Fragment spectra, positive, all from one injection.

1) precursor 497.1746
98.060|4 <C5H8NO+>, 126.055|17 <C6H8NO2+>, 166.048|19 <C6H9NNaO3+>, 208.057|2, 211.058|3, 238.069|2, 294.096|4 <C12H17NNaO6+>, 336.106|1, 354.116|67 <C14H21NNaO8+>, 437.153|3 <C18H26N2NaO9+ loss of C2H4O2>, 497.174|100 <C20H30N2NaO11+ (precursor)>
Call: Ion C20H30N2NaO11+, likely [M+Na]+ of C20H30N2O11; structure open. Estimated probability 0.83. Retention time: 2.2 min.

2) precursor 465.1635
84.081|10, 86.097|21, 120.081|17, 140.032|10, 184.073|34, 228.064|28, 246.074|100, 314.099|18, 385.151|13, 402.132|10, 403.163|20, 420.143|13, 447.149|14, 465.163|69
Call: Losses from the precursor: CH3NO to 420.143. Low-mass fragments fit 120.081 C8H10N+, 86.097 C5H12N+, 84.081 C5H10N+. Possible markers: 120.081 (phenylalanine immonium). Tentative formulas, best first: C23H26N2NaO7+ (79% of fragment height). Retention time: 2.3 min.

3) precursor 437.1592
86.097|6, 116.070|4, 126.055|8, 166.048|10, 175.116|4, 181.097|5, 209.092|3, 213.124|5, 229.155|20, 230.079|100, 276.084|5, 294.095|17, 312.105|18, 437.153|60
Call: Low-mass fragments fit 126.055 C6H8NO2+, 86.097 C5H12N+. Retention time: 2.3 min.

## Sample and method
Sample origin: Bacillus subtilis
MS platform: Q Exactive
Data set: Bacillus-Fungus interaction IV
Tags: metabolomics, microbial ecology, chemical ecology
